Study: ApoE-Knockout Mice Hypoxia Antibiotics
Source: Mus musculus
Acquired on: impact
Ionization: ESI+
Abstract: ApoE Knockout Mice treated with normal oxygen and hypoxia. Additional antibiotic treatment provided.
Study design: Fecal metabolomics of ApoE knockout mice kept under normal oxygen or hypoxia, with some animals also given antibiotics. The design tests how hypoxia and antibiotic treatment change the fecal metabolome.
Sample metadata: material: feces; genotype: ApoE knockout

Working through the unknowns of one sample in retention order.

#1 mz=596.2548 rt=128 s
strong [over 30%]:
462.2654; 337.2529 [C24H33O+]; 126.0213 [C2H8NO3S+]
medium [10 to 30%]:
208.0649 [C7H14NO4S+]; 227.1441 [C16H19O+]; 463.2687; 319.2411 [C24H31+]; 480.2783; 199.1478 [C15H19+]; 227.1800 [C17H23+]
Tentatively 3-Sulfocholyltaurine, CC(CCC(=O)NCCS(=O)(=O)O)C1CCC2C3C(O)CC4CC(OS(=O)(=O)O)CCC4(C)C3CC(O)C12C or a related isomer (C26H45NO10S2, [M+H]+). Confidence 0.52.
Candidates for C26H45NO10S2 [M+H]+, with the chance of each: 3-Sulfocholyltaurine, CC(CCC(=O)NCCS(=O)(=O)O)C1CCC2C3C(O)CC4CC(OS(=O)(=O)O)CCC4(C)C3CC(O)C12C (40%) | CC(CCC(=O)NCCS(=O)(=O)O)C1CCC2C3C(OS(=O)(=O)O)CC4CC(O)CCC4(C)C3CC(O)C12C (13%) | CC(CCC(=O)NCCS(=O)(=O)O)C1CCC2C3C(OS(=O)(=O)O)C(O)C4CC(O)CCC4(C)C3CCC12C (6%) | not listed (41%)

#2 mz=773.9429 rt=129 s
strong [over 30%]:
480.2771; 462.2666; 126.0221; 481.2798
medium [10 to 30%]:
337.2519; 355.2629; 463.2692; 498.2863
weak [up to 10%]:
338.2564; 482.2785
Formula: undetermined. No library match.

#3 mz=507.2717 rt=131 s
strong [over 30%]:
331.1895 [C20H27O4+]; 384.2738 [C21H38NO5+]; 126.0220 [C2H8NO3S+]; 259.1909 [C14H27O4+]; 203.1059 [C13H15O2+]; 332.1948; 203.1415
medium [10 to 30%]:
333.2031 [C15H29N2O6+]; 221.1545 [C14H21O2+]; 144.1025 [C7H14NO2+]
C23H43N2O8S+; most likely C23H42N2O8S as [M+H]+. No structure assigned. This scan alone may not settle the call. Confidence 0.70.

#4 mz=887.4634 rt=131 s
strong [over 30%]:
383.2277; 480.2804; 887.4648 [precursor]; 627.3479; 337.2237; 229.1557 [C11H21N2O3+]; 365.2154
medium [10 to 30%]:
245.1286 [C14H17N2O2+]; 481.2830; 217.1345 [C13H17N2O+]
C46H63N8O10+; most likely C46H62N8O10 as [M+H]+. No structure assigned. Confidence 0.89.
Candidates for C46H62N8O10 [M+H]+, with the chance of each: CCC(C)C(NC(=O)C1CCCN1C(=O)CNC(=O)C1CCCN1C(=O)C(Cc1ccccc1)NC(=O)C1CCCN1C(=O)C(N)Cc1ccc(O)cc1)C(=O)N1CCCC1C(=O)O (38%) | CC(C)CC(NC(=O)C1CCCN1C(=O)CNC(=O)C1CCCN1C(=O)C(Cc1ccccc1)NC(=O)C1CCCN1C(=O)C(N)Cc1ccc(O)cc1)C(=O)N1CCCC1C(=O)O (in silico) (3%) | not listed (59%)

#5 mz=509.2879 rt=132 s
strong [over 30%]:
509.2864 [precursor]; 126.0223 [C2H8NO3S+]; 384.2754 [C21H38NO5+]; 85.0286 [C4H5O2+]; 259.1902 [C14H27O4+]; 147.1166 [C11H15+]; 144.1030 [C7H14NO2+]
medium [10 to 30%]:
160.0418 [C6H10NO2S+]; 208.0645 [C7H14NO4S+]; 369.2415
C23H45N2O8S+; most likely C23H44N2O8S as [M+H]+. No structure assigned. Class: Fatty Acyls. This scan alone may not settle the call. Confidence 0.90.
Candidates for C23H44N2O8S [M+H]+, with the chance of each: C[N+](C)(C)CC(CC(=O)[O-])OC(=O)CCCCCCCCCCCCC(=O)NCCS(=O)(=O)O (in silico) (20%) | not listed (80%)

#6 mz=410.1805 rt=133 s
strong [over 30%]:
234.1492 [C14H20NO2+]; 218.1178 [C13H16NO2+]
medium [10 to 30%]:
177.0550 [C10H9O3+]; 190.0863 [C11H12NO2+]; 235.1516; 145.0286 [C9H5O2+]; 147.0452 [C9H7O2+]; 189.1273 [C13H17O+]; 217.1228 [C14H17O2+]; 219.1223
Best ion formula, uncertain: C20H28NO8+. This scan alone may not settle the call. Confidence 0.78.

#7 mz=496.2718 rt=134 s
strong [over 30%]:
126.0217 [C2H8NO3S+]; 209.1326 [C16H17+]; 337.2513 [C24H33O+]; 208.0640 [C7H14NO4S+]; 462.2661; 227.1430 [C16H19O+]; 199.1487 [C15H19+]; 319.2415 [C24H31+]; 159.1164 [C12H15+]; 157.1019 [C12H13+]
C26H42NO6S+; most likely C26H43NO7S as [M+H-H2O]+. No structure assigned. Class: Steroids and steroid derivatives. Confidence 0.75.
Candidates, with the chance of each: CC(CCC(=O)NCCS(=O)(=O)O)C1CCC2C3=CCC4CC(O)CCC4(C)C3=CC(O)C21C as [M+H]+ (in silico) (10%) | CC(CCC(=O)NCCS(=O)(=O)O)C1CCC2C3C(O)CC4CC(=O)CCC4(C)C3CC(O)C12C as [M+H-H2O]+ (9%) | not listed (81%)

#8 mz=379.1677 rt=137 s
strong [over 30%]:
202.1230 [C13H16NO+]
medium [10 to 30%]:
216.1382 [C14H18NO+]; 203.1257
weak [up to 10%]:
174.0914 [C11H12NO+]; 234.0939 [C13H16NOS+]; 188.1069 [C12H14NO+]; 217.1447 [C11H21O4+]; 201.1144; 173.0821; 187.0974
C19H27N2O4S+; most likely C19H26N2O4S as [M+H]+. No structure assigned. This scan alone may not settle the call. Confidence 0.73.

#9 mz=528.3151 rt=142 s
strong [over 30%]:
299.2352 [C21H31O+]; 297.1830; 317.2463 [C21H33O2+]; 251.1813 [C19H23+]; 281.2254 [C21H29+]
medium [10 to 30%]:
252.1801 [C11H26NO5+]; 269.1880 [C19H25O+]; 298.1895; 141.0179 [C6H5O4+]; 199.1472 [C15H19+]
Best ion formula, uncertain: C27H46NO9+. This scan alone may not settle the call. Confidence 0.78.

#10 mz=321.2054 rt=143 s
strong [over 30%]:
165.0913 [C10H13O2+]
medium [10 to 30%]:
137.0972 [C9H13O+]; 166.0967
weak [up to 10%]:
109.1012 [C8H13+]; 119.0836; 138.0984; 108.0452; 123.1194; 95.0510; 203.1065
[M+H]+ of C19H28O4; best candidate, uncertain: 5'-Carboxy-alpha-chromanol, Cc1c(C)c2c(c(C)c1O)CCC(C)(CCCC(C)C(=O)O)O2. This scan alone may not settle the call. Confidence 0.62.
Candidates for C19H28O4 [M+H]+, with the chance of each: 5'-Carboxy-alpha-chromanol, Cc1c(C)c2c(c(C)c1O)CCC(C)(CCCC(C)C(=O)O)O2 (62%) | Cc1c(C)c2c(c(C)c1O)CCC(C)(CCC(=O)OC(C)C)O2 (6%) | not listed (32%)

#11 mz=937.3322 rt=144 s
strong [over 30%]:
475.1681; 299.1392 [C17H19N2O3+]; 464.2820
medium [10 to 30%]:
476.1721; 466.1960; 457.1632; 477.1765; 300.1419
weak [up to 10%]:
438.2180 [C28H28N3O2+]; 265.1745 [C11H25N2O5+]
Tentatively Bilirubin diglucuronide, C=CC1=C(C)C(=Cc2[nH]c(Cc3[nH]c(C=C4NC(=O)C(C)=C4C=C)c(C)c3CCC(=O)OC3OC(C(=O)O)C(O)C(O)C3O)c(CCC(=O)OC3OC(C(=O)O)C(O)C(O)C3O)c2C)NC1=O or a related isomer (C45H52N4O18, [M+H]+). Confidence 0.50.
Candidates for C45H52N4O18 [M+H]+, with the chance of each: Bilirubin diglucuronide, C=CC1=C(C)C(=Cc2[nH]c(Cc3[nH]c(C=C4NC(=O)C(C)=C4C=C)c(C)c3CCC(=O)OC3OC(C(=O)O)C(O)C(O)C3O)c(CCC(=O)OC3OC(C(=O)O)C(O)C(O)C3O)c2C)NC1=O (23%) | C=CC1=C(C)C(=Cc2[nH]c(Cc3[nH]c(C=C4NC(=O)C(C)=C4C=C)c(C)c3CCC(=O)OC3C(O)C(O)OC(C(=O)O)C3O)c(CCC(=O)OC3C(O)C(O)OC(C(=O)O)C3O)c2C)NC1=O (4%) | not listed (73%)

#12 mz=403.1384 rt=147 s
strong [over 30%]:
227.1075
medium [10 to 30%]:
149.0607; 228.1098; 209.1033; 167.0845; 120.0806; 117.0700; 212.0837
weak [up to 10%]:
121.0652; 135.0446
Losses from the precursor: C6H8O6 to 227.1075. Low-mass fragments fit 120.0806 C8H10N+, 117.0700 C9H9+. Formula: undetermined. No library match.

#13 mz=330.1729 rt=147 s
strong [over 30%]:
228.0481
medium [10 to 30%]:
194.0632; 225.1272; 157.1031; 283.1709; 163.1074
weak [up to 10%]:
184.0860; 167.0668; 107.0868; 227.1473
Best ion formula, uncertain: C16H28NO4S+. This scan alone may not settle the call. Much of the strong signal is not assigned to this ion.

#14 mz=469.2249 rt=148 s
strong [over 30%]:
371.2591 [C24H35O3+ (loss of H2O4S)]; 235.1661; 353.2475; 159.1165 [C12H15+]; 161.0986 [C8H17OS+]; 169.1014 [C13H13+]; 197.1333 [C15H17+]; 175.1125 [C12H15O+]
medium [10 to 30%]:
97.0647 [C6H9O+]; 119.0867 [C9H11+]
C24H37O7S+; most likely C24H36O7S as [M+H]+. No structure assigned. Class: Steroids and steroid derivatives. Confidence 0.84.

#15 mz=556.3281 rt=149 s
strong [over 30%]:
160.0449; 553.2933; 202.1240 [C13H16NO+]; 333.0910; 554.2924; 130.0852 [C6H12NO2+]; 259.0692; 145.0997; 331.1884 [C20H27O4+]; 201.0653
Best ion formula, uncertain: C29H50NO7S+. This scan alone may not settle the call. Confidence 0.90.

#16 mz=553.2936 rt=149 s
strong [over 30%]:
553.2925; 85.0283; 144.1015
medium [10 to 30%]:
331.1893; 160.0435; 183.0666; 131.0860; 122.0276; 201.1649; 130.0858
Low-mass fragments fit 131.0860 C10H11+, 85.0283 C4H5O2+. Formula: undetermined. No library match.

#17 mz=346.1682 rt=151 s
strong [over 30%]:
239.1467 [C14H23OS+]; 179.1433 [C12H19O+]; 222.1864 [C14H24NO+]
medium [10 to 30%]:
240.1497; 139.0218 [C7H7OS+]; 223.1706 [C14H23O2+]; 241.1470; 180.1471; 240.1945 [C14H26NO2+]
weak [up to 10%]:
212.1438 [C15H18N+]
C16H28NO5S+; most likely C16H27NO5S as [M+H]+. No structure assigned. This scan alone may not settle the call. Confidence 0.71.

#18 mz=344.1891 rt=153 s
strong [over 30%]:
239.1464 [C14H23OS+]; 222.1855 [C14H24NO+]
medium [10 to 30%]:
240.1490
weak [up to 10%]:
139.0211 [C7H7OS+]; 240.1958 [C14H26NO2+]; 223.1692 [C14H23O2+]; 223.1866; 344.1868 [precursor]; 212.1474 [C12H22NS+]; 280.1712
Best ion formula, uncertain: C17H30NO4S+. Confidence 0.57.

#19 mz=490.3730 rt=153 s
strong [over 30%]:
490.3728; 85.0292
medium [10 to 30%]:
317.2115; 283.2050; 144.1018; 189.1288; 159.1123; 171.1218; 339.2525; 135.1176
Best ion formula, uncertain: C26H52NO7+. This scan alone may not settle the call. Much of the strong signal is not assigned to this ion.

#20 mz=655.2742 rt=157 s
strong [over 30%]:
655.2723 [precursor]
medium [10 to 30%]:
165.0909 [C10H13O2+]; 165.0674; 121.1020 [C9H13+]; 271.2455; 213.0919 [C14H13O2+]
weak [up to 10%]:
299.1926; 189.1660; 215.1822; 213.1655 [C16H21+]
Best ion formula, uncertain: C36H39N4O8+. This scan alone may not settle the call. Confidence 0.78.

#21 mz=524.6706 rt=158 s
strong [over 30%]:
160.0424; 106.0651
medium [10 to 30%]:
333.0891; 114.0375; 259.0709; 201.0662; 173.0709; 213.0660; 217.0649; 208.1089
Low-mass fragments fit 106.0651 C7H8N+. Formula: undetermined. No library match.

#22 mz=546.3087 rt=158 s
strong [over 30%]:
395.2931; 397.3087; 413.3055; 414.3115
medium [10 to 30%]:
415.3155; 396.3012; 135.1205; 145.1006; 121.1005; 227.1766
Composition C27H48NO8S+; not identified further. This ion alone may not settle the call.

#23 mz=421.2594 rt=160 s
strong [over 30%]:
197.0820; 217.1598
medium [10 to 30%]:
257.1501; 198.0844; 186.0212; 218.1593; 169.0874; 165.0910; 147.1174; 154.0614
Low-mass fragments fit 147.1174 C11H15+. Formula: undetermined. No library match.

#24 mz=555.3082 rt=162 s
strong [over 30%]:
555.3087 [precursor]; 130.0871 [C6H12NO2+]; 274.1103 [C12H20NO4S+]; 130.0511 [C5H8NO3+]; 144.1014 [C7H14NO2+]; 107.0862 [C8H11+]
medium [10 to 30%]:
189.1653 [C14H21+]; 105.0704 [C8H9+]; 85.0282 [C4H5O2+]; 335.2199
Best ion formula, uncertain: C28H47N2O7S+. This scan alone may not settle the call. Confidence 0.71.

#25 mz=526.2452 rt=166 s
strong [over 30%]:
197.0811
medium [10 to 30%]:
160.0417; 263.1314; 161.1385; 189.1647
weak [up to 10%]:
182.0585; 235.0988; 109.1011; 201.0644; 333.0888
Low-mass fragments fit 161.1385 C6H17N4O+, 109.1011 C8H13+. Formula: undetermined. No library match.

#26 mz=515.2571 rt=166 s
strong [over 30%]:
298.1111 [C14H20NO4S+]
medium [10 to 30%]:
217.0318 [C12H9O2S+]; 499.2241 [C27H35N2O5S+ (loss of CH4)]; 299.1125; 188.1086 [C12H14NO+]; 270.0773 [C15H12NO4+]; 436.3196; 258.0847; 199.0227 [C12H7OS+]; 300.1114
Best ion formula, uncertain: C28H39N2O5S+. Confidence 0.66.
Candidates for C28H38N2O5S [M+H]+, with the chance of each: COc1ccc(S(=O)(=O)NC2CCC(N3CCC(c4ccccc4OC4CC4)CC3)CC2)cc1OC (40%) | not listed (60%)

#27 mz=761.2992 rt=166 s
strong [over 30%]:
299.1395 [C17H19N2O3+]
medium [10 to 30%]:
475.1702; 300.1419
weak [up to 10%]:
476.1736; 301.1465; 287.1385; 477.1736
Tentatively Bilirubin glucuronide, C=CC1=C(C)C(=Cc2[nH]c(Cc3[nH]c(C=C4NC(=O)C(C)=C4C=C)c(C)c3CCC(=O)O)c(CCC(=O)OC3OC(C(=O)O)C(O)C(O)C3O)c2C)NC1=O or a related isomer (C39H44N4O12, [M+H]+). Class: Tetrapyrroles and derivatives. Confidence 0.53.
Candidates for C39H44N4O12 [M+H]+, with the chance of each: Bilirubin glucuronide, C=CC1=C(C)C(=Cc2[nH]c(Cc3[nH]c(C=C4NC(=O)C(C)=C4C=C)c(C)c3CCC(=O)O)c(CCC(=O)OC3OC(C(=O)O)C(O)C(O)C3O)c2C)NC1=O (23%) | mono(glucosyluronic acid)bilirubin, C=CC1=C(C)C(=Cc2[nH]c(Cc3[nH]c(C=C4NC(=O)C(C)=C4C=C)c(C)c3CCC(=O)OC3OC(C(=O)O)C(O)C(O)C3O)c(CCC(=O)O)c2C)NC1=O (21%) | C=CC1=C(C)C(=Cc2[nH]c(Cc3[nH]c(C=C4NC(=O)C(C)=C4C=C)c(C)c3CCC(=O)O)c(CCC(=O)OC3C(O)C(O)OC(C(=O)O)C3O)c2C)NC1=O (3%) | C=CC1=C(C)C(=Cc2[nH]c(Cc3[nH]c(C=C4NC(=O)C(C)=C4C=C)c(C)c3CCC(=O)O)c(CCC(=O)OC3C(O)OC(C(=O)O)C(O)C3O)c2C)NC1=O (3%) | not listed (50%)

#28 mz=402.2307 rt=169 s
strong [over 30%]:
277.2151 [C18H29O2+]; 126.0222 [C2H8NO3S+]; 121.1006 [C9H13+]; 135.1178 [C10H15+]; 107.0854 [C8H11+]; 109.1026 [C8H13+]; 93.0697 [C7H9+]
medium [10 to 30%]:
95.0862 [C7H11+]; 147.1181 [C11H15+]; 159.1185
Tentatively the lipid FA 18:3;O amide of taurine (C20H35NO5S, [M+H]+). Confidence 0.60.

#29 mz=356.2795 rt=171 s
strong [over 30%]:
85.0279 [C4H5O2+]; 356.2787 [precursor]; 144.1001
medium [10 to 30%]:
297.2044 [C17H29O4+ (loss of C3H9N)]; 149.1317 [C11H17+]; 177.1575
weak [up to 10%]:
86.0284; 129.0772; 195.1758 [C13H23O+]; 107.0846 [C8H11+]
Best ion formula, uncertain: C20H38NO4+. Class: Fatty Acyls. Confidence 0.86.

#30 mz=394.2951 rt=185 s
strong [over 30%]:
85.0279 [C4H5O2+]; 394.2958 [precursor]; 144.1021 [C7H14NO2+]; 165.0913 [C10H13O2+]; 166.0942; 107.0848 [C8H11+]; 93.0708 [C7H9+]
medium [10 to 30%]:
215.1823; 191.1799 [C14H23+]; 121.1003 [C9H13+]
Best ion formula, uncertain: C23H40NO4+. Confidence 0.81.

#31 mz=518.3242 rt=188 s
strong [over 30%]:
184.0737 [C5H15NO4P+]
medium [10 to 30%]:
104.1065 [C5H14NO+]; 264.2689 [C18H34N+]
weak [up to 10%]:
185.0768; 125.0006 [C2H6O4P+]; 518.3216 [precursor]; 86.0963; 311.2602; 252.2687; 265.2681
Likely the lipid LPC 18:3 (C26H48NO7P, [M+H]+). Confidence 0.73.

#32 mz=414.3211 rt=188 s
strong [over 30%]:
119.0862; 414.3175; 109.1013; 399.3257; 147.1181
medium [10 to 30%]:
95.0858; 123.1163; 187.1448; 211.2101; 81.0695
Low-mass fragments fit 147.1181 C11H15+, 119.0862 C9H11+, 109.1013 C8H13+, 95.0858 C7H11+. Formula: undetermined. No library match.

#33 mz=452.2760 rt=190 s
strong [over 30%]:
184.0739 [C5H15NO4P+]; 104.1073 [C5H14NO+]; 311.2531; 125.0002 [C2H6O4P+]
medium [10 to 30%]:
86.0973 [C5H12N+]; 105.1084; 95.0862 [C7H11+]; 312.2597; 280.2632 [C18H34NO+]
weak [up to 10%]:
185.0730
Best ion formula, uncertain: C21H43NO7P+. Class: Glycerophospholipids. Confidence 0.80.

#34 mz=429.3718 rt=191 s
strong [over 30%]:
165.0916 [C10H13O2+]
medium [10 to 30%]:
137.0958 [C9H13O+]; 166.0943
weak [up to 10%]:
205.1236 [C13H17O2+]; 163.0734; 119.0867; 109.1009; 135.0793; 206.1291; 149.0979
C29H49O2+; most likely C29H48O2 as [M+H]+. No structure assigned. Class: Prenol lipids. Confidence 0.82.
Candidates for C29H48O2 [M+H]+, with the chance of each: Cc1c(C)c2c(c(C)c1O)CCC(C)(C=CCC(C)CCCC(C)CCCC(C)C)O2 (19%) | Cc1c(C)c2c(c(C)c1O)CCC(C)(CCCC(C)CCCC(C)CCC1CC1C)O2 (5%) | C=C(C)C(CCC(C)CCCC(C)C)CCC1(C)CCc2c(C)c(O)c(C)c(C)c2O1 (4%) | CCCCCCCCCCCCCC=CCC1(C)CCc2c(C)c(O)c(C)c(C)c2O1 (3%) | not listed (69%)
